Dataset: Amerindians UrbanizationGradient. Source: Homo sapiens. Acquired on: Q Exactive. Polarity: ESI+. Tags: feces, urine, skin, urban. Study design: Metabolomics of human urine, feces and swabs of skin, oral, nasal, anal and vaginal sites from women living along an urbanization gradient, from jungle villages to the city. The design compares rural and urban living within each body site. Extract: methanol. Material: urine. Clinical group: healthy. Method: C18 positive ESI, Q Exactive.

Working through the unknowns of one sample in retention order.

{"spectrum": 1, "precursor_mz": 258.0771, "charge_state": "1+", "rt_sec": 63, "mzs": [258.0777, 58.0658, 112.0507, 83.0495, 84.0811, 123.1171, 211.1809, 130.0864, 234.0651, 201.0071], "intensities": [100, 54, 32, 31, 26, 20, 16, 15, 12, 11], "ion": ["C9H17NNaO4S+ precursor", "C3H8N+", "", "C5H7O+ loss of C4H10NNaO3S", "C5H10N+ loss of C4H7NaO4S", "C9H15+ loss of H2NNaO4S", "", "C6H12NO2+ loss of C3H5NaO2S", "", ""]}
Call: Ion C9H17NNaO4S+, likely [M+Na]+ of C9H17NO4S; structure open. This ion alone may not settle the call. Estimated probability 0.79.

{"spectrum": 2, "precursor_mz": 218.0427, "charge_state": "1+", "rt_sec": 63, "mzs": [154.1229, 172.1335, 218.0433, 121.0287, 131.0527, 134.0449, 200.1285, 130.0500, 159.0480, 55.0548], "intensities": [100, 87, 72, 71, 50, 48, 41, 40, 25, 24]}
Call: Ion formula probably C9H9NNaO4+. This ion alone may not settle the call. Much of the strong signal is not assigned to this ion.

{"spectrum": 3, "precursor_mz": 199.0953, "charge_state": "1+", "rt_sec": 63, "mzs": [121.0287, 154.0866, 140.1072, 135.0808, 123.0335, 153.0914, 93.0701, 163.0756, 122.0320, 199.0958], "intensities": [100, 76, 72, 72, 61, 48, 45, 41, 37, 37], "ion": ["C7H5O2+ loss of C3H10O2", "", "", "C9H11O+ loss of CH2O2 + H2O", "", "C9H13O2+ loss of CH2O2", "C7H9+ loss of C3H6O4", "C10H11O2+ loss of 2 H2O", "", "C10H15O4+ precursor"]}
Call: Ion formula probably C10H15O4+. Estimated probability 0.73.
